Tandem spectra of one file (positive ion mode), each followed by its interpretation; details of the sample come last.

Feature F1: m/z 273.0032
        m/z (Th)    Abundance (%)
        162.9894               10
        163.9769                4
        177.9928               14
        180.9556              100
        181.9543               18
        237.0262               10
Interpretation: Likely iron adduct ion: FeC7H14O6Na+. It comes off at 0.3 min.

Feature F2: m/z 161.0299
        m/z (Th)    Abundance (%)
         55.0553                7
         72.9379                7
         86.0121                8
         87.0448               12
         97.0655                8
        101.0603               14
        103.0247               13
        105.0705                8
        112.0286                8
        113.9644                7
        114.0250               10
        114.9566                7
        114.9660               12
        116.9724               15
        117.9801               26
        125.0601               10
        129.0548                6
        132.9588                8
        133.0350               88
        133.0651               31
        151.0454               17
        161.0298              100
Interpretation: Neutral losses: CO to 133.0350. No formula scored well. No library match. It comes off at 0.3 min.

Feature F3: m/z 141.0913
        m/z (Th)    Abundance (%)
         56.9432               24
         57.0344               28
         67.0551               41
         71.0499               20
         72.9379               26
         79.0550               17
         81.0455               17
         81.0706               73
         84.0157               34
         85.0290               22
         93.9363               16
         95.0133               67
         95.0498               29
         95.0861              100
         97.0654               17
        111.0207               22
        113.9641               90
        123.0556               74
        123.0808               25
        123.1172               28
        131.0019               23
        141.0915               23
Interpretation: C8H13O2+; most likely C8H12O2 as [M+H]+. No structure assigned. Much of the strong signal is not assigned to this ion. It comes off at 0.3 min.

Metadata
Species: Mus musculus
MS platform: Q-Exactive
Preparation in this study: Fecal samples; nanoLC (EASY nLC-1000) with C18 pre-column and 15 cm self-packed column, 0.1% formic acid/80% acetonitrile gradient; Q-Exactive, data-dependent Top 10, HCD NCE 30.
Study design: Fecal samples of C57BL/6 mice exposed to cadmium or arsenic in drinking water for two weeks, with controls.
Strain: C57BL/6
Medium: drinking water
Material: feces
Method: nanoLC Q-Exactive positive DDA
Time: 2 weeks exposure
Data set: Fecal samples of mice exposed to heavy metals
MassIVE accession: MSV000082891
